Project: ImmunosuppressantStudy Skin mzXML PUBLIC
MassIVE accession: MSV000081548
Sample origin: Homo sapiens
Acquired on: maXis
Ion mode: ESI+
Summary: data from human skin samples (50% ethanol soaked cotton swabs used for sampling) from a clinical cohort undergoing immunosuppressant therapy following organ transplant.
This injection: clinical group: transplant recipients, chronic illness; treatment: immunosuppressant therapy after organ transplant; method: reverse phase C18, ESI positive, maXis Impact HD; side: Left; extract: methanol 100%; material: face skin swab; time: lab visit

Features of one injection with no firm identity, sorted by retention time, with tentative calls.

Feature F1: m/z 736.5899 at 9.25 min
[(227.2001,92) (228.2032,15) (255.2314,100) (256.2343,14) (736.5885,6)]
C40H82NO10+; most likely C40H78O10 as [M+NH4]+. No structure assigned. A better scan would help confirm this. (p = 0.71).
Peaks:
m/z 227.2001 C14H27O2+
m/z 255.2314 C16H31O2+
m/z 736.5885 C40H82NO10+ precursor
Possible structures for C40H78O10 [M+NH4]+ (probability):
CCCCCCCCCCCCCC(=O)OCCOCCOCCOCCOCCOCCOCCOC(=O)CCCCCCCCCCC (in silico): 0.14
not listed: 0.86

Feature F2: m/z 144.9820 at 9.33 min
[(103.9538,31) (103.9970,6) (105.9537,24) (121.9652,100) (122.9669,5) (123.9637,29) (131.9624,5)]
Reads as inorganic or metal-containing ion. (p = 0.80)

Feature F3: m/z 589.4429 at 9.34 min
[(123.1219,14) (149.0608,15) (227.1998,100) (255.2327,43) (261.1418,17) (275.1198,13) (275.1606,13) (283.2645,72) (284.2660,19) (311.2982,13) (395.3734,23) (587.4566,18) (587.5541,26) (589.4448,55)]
Best ion formula, uncertain: C36H61O6+. A better scan would help confirm this. (p = 0.73).
Peaks:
m/z 149.0608 C9H9O2+
m/z 227.1998 C14H27O2+
m/z 255.2327 C16H31O2+
m/z 589.4448 C36H61O6+ precursor

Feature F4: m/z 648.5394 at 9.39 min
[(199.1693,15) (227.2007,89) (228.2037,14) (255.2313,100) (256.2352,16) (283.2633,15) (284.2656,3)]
Tentative formulas, best first: C36H74NO8+, score 0.55. If C36H74NO8+: fragment formulas: 255.2313 C16H31O2+, 227.2007 C14H27O2+, 199.1693 C12H23O2+.

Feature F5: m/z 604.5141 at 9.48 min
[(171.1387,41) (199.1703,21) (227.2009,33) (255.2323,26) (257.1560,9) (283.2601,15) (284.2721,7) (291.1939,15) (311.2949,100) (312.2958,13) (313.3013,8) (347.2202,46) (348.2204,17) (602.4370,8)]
Low-mass fragments fit 171.1387 C10H19O2+.

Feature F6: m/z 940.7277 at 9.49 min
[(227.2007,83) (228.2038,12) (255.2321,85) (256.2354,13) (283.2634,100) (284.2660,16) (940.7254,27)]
Tentatively CCCCCCCCCCCCCCCC(=O)OCCOCCOCCOCCOCCOCCOCCOCCOCCOCCOCCOC(=O)CCCCCCCCCCC or a related isomer (C50H98O14, [M+NH4]+). (p = 0.62).
Peaks:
m/z 227.2007 C14H27O2+
m/z 255.2321 C16H31O2+
m/z 940.7254 C50H102NO14+ precursor
Possible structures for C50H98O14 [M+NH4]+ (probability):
CCCCCCCCCCCCCCCC(=O)OCCOCCOCCOCCOCCOCCOCCOCCOCCOCCOCCOC(=O)CCCCCCCCCCC: 0.62
not listed: 0.38

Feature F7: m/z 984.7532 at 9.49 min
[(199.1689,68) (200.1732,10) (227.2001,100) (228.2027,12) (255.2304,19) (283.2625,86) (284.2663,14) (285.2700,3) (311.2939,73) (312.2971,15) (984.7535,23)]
Tentatively CCCCCCCCCCCCCCCC(=O)OCCOCCOCCOCCOCCOCCOCCOCCOCCOCCOCCOCCOC(=O)CCCCCCCCCCC or a related isomer (C52H102O15, [M+NH4]+). (p = 0.52).
Peaks:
m/z 199.1689 C12H23O2+
m/z 227.2001 C14H27O2+
m/z 255.2304 C16H31O2+
m/z 311.2939 C20H39O2+
m/z 984.7535 C52H106NO15+ precursor
Possible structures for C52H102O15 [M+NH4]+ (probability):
CCCCCCCCCCCCCCCC(=O)OCCOCCOCCOCCOCCOCCOCCOCCOCCOCCOCCOCCOC(=O)CCCCCCCCCCC: 0.28
CCCCCCCCCCCCCCCCCC(=O)OCCOCCOCCOCCOCCOCCOCCOCCOCCOCCOCCOCCOC(=O)CCCCCCCCC: 0.23
not listed: 0.49

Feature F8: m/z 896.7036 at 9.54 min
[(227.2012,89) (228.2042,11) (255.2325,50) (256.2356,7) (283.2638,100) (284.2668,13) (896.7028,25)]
Tentatively CCCCCCCCCCCCCCCC(=O)OCCOCCOCCOCCOCCOCCOCCOCCOCCOCCOC(=O)CCCCCCCCCCC or a related isomer (C48H94O13, [M+NH4]+). Class: Glycerolipids. (p = 0.59).
Peaks:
m/z 227.2012 C14H27O2+
m/z 255.2325 C16H31O2+
m/z 896.7028 C48H98NO13+ precursor
Possible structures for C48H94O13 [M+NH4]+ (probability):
CCCCCCCCCCCCCCCC(=O)OCCOCCOCCOCCOCCOCCOCCOCCOCCOCCOC(=O)CCCCCCCCCCC: 0.59
not listed: 0.41

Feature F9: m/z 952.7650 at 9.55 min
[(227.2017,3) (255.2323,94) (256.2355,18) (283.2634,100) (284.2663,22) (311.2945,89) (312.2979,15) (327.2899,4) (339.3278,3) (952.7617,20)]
C52H106NO13+; most likely C52H102O13 as [M+NH4]+. No structure assigned. (p = 0.79).
Peaks:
m/z 255.2323 C16H31O2+
m/z 311.2945 C20H39O2+
m/z 327.2899 C20H39O3+
m/z 952.7617 C52H106NO13+ precursor
Possible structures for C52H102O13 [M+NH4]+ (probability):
CCCCCCCCCCCCCCCC(=O)OCCOCCOCCOCCOCCOCCOCCOCCOCCOCCOC(=O)CCCCCCCCCCCCCCC: 0.45
CCCCCCCCCCCCCCCCCC(=O)OCCOCCOCCOCCOCCOCCOCCOCCOCCOCCOC(=O)CCCCCCCCCCCCC (in silico): 0.06
not listed: 0.49

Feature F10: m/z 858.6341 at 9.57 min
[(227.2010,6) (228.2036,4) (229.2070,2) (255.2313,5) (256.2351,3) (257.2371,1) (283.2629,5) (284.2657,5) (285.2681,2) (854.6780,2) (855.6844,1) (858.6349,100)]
Best ion formula, uncertain: C46H90NaO12+. The selected precursor is its M+1 isotope peak.

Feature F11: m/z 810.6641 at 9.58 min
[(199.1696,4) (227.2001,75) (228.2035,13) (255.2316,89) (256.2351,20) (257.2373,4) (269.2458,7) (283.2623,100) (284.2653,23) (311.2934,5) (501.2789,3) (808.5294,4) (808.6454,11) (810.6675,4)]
C44H92NO11+; most likely C44H88O11 as [M+NH4]+. No structure assigned. (p = 0.80).
Peaks:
m/z 227.2001 C14H27O2+
m/z 255.2316 C16H31O2+
m/z 311.2934 C20H39O2+
m/z 810.6675 C44H92NO11+ precursor
Possible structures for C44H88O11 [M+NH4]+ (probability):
CCCCCCCCCCCCCC(=O)OCCOCCOCCOCCOCCOCCOCCOCCOCCOCCCCCCCCCCCC (in silico): 0.14
CCCCCCCCCCCCCCOCCOCCOCCOCCOCCOCCOCCOCCOCCOC(=O)CCCCCCCCCCC (in silico): 0.06
not listed: 0.80

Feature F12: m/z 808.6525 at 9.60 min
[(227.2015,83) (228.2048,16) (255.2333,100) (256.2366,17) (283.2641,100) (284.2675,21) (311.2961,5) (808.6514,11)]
Tentatively CCCCCCCCCCCCCCCC(=O)OCCOCCOCCOCCOCCOCCOCCOCCOC(=O)CCCCCCCCCCC or a related isomer (C44H86O11, [M+NH4]+). (p = 0.54).
Peaks:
m/z 227.2015 C14H27O2+
m/z 255.2333 C16H31O2+
m/z 311.2961 C20H39O2+
m/z 808.6514 C44H90NO11+ precursor
Possible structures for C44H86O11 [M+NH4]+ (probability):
CCCCCCCCCCCCCCCC(=O)OCCOCCOCCOCCOCCOCCOCCOCCOC(=O)CCCCCCCCCCC: 0.54
CCCCCCCCCCCCCCCCCC(=O)OCCOCCOCCOCCOCCOCCOCCOCCOC(=O)CCCCCCCCC: 0.04
CCCCCCCCCCCCCC(=O)OCCOCCOCCOCCOCCOCCOCCOCCOC(=O)CCCCCCCCCCCCC (in silico): 0.03
not listed: 0.39

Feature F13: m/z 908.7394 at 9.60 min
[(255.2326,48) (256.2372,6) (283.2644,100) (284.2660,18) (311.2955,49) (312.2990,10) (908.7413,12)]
C50H102NO12+; most likely C50H98O12 as [M+NH4]+. No structure assigned. (p = 0.83).
Peaks:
m/z 255.2326 C16H31O2+
m/z 311.2955 C20H39O2+
m/z 908.7413 C50H102NO12+ precursor
Possible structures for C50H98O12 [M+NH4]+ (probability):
CCCCCCCCCCCCCCCC(=O)OCCOCCOCCOCCOCCOCCOCCOCCOCCOC(=O)CCCCCCCCCCCCCCC: 0.48
not listed: 0.52

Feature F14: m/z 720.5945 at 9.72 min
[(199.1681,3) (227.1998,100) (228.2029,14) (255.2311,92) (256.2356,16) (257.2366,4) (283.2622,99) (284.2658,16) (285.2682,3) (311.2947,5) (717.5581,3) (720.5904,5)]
[M+NH4]+ of C40H78O9; probably CCCCCCCCCCCCCCCC(=O)OCCOCCOCCOCCOCCOCCOC(=O)CCCCCCCCCCC or a near isomer. (p = 0.77).
Peaks:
m/z 227.1998 C14H27O2+
m/z 255.2311 C16H31O2+
m/z 311.2947 C20H39O2+
m/z 720.5904 C40H82NO9+ precursor

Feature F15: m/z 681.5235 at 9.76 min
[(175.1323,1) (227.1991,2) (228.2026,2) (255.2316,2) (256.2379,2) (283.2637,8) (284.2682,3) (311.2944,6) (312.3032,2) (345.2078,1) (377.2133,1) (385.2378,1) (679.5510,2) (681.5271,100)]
Tentatively CCCCCCCCCCCCCCCC(=O)OCCOCCOCCOCCOCCOC(=O)CCCCCCCCCCC or a related isomer (C38H74O8, [M+Na]+). This ion alone may not settle the call. (p = 0.55).
Peaks:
m/z 175.1323 C9H19O3+
m/z 255.2316 C16H31O2+
m/z 311.2944 C20H39O2+
m/z 377.2133 C16H34NaO8+
m/z 681.5271 C38H74NaO8+ precursor

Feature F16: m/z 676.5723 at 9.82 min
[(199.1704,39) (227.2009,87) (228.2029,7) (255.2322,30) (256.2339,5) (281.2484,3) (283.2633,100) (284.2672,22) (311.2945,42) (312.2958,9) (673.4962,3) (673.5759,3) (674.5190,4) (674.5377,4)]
Tentatively CCCCCCCCCCCCCCCC(=O)OCCOCCOCCOCCOCCOC(=O)CCCCCCCCCCC or a related isomer (C38H74O8, [M+NH4]+). (p = 0.70).
Peaks:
m/z 199.1704 C12H23O2+
m/z 227.2009 C14H27O2+
m/z 255.2322 C16H31O2+
m/z 311.2945 C20H39O2+
Possible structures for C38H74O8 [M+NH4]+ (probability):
CCCCCCCCCCCCCCCC(=O)OCCOCCOCCOCCOCCOC(=O)CCCCCCCCCCC: 0.70
not listed: 0.30

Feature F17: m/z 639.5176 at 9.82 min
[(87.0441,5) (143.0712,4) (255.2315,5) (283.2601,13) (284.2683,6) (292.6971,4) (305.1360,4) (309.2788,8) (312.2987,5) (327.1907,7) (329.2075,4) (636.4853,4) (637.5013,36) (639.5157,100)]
Low-mass fragments fit 143.0712 C7H11O3+, 87.0441 C4H7O2+.

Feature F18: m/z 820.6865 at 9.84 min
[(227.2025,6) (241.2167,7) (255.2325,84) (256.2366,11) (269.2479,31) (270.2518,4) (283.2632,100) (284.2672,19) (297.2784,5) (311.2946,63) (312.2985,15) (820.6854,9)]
Tentatively CCCCCCCCCCCCCCCC(=O)OCCOCCOCCOCCOCCOCCOCCOC(=O)CCCCCCCCCCCCCCC or a related isomer (C46H90O10, [M+NH4]+). (p = 0.51).
Peaks:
m/z 241.2167 C15H29O2+
m/z 255.2325 C16H31O2+
m/z 269.2479 C17H33O2+
m/z 297.2784 C19H37O2+
m/z 311.2946 C20H39O2+
m/z 820.6854 C46H94NO10+ precursor
Possible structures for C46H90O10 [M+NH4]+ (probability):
CCCCCCCCCCCCCCCC(=O)OCCOCCOCCOCCOCCOCCOCCOC(=O)CCCCCCCCCCCCCCC: 0.51
not listed: 0.49

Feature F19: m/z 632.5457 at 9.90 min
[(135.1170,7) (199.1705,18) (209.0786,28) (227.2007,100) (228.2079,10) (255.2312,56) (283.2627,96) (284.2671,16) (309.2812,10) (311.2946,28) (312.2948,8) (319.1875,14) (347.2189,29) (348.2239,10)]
Best ion formula, uncertain: C36H74NO7+. (p = 0.55).
Peaks:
m/z 135.1170 C10H15+
m/z 199.1705 C12H23O2+
m/z 227.2007 C14H27O2+
m/z 255.2312 C16H31O2+
m/z 311.2946 C20H39O2+

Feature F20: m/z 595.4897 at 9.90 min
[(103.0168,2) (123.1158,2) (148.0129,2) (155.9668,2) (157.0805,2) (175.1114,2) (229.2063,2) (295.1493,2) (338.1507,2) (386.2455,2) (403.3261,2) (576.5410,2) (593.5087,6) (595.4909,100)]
Best ion formula, uncertain: C34H68NaO6+. This ion alone may not settle the call.

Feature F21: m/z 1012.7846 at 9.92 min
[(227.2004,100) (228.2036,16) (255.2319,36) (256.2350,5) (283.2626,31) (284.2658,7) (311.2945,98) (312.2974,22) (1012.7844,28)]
[M+NH4]+ of C54H106O15; probably CCCCCCCCCCCCCCCCCC(=O)OCCOCCOCCOCCOCCOCCOCCOCCOCCOCCOCCOCCOC(=O)CCCCCCCCCCC or a near isomer. Class: Glycerolipids. (p = 0.75).
Peaks:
m/z 227.2004 C14H27O2+
m/z 255.2319 C16H31O2+
m/z 311.2945 C20H39O2+
m/z 1012.7844 C54H110NO15+ precursor
Possible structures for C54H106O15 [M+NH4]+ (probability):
CCCCCCCCCCCCCCCCCC(=O)OCCOCCOCCOCCOCCOCCOCCOCCOCCOCCOCCOCCOC(=O)CCCCCCCCCCC: 0.75
not listed: 0.25

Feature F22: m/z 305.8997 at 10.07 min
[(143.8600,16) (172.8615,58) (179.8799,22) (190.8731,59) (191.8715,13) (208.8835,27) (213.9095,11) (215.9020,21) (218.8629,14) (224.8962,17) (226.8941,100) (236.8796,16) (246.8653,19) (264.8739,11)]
Reads as inorganic or metal-containing ion. (p = 0.80)

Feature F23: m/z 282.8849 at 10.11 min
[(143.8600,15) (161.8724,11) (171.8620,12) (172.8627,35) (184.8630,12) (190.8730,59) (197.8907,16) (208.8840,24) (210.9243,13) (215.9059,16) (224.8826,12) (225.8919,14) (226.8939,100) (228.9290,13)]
Best ion formula, uncertain: C4H5BrKO7+. (p = 0.58).
Peaks:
m/z 190.8730 C2HBrKO3+ loss of C2H4O4
m/z 208.8840 C2H3BrKO4+ loss of C2H2O3
m/z 226.8939 C2H5BrKO5+ loss of C2O2
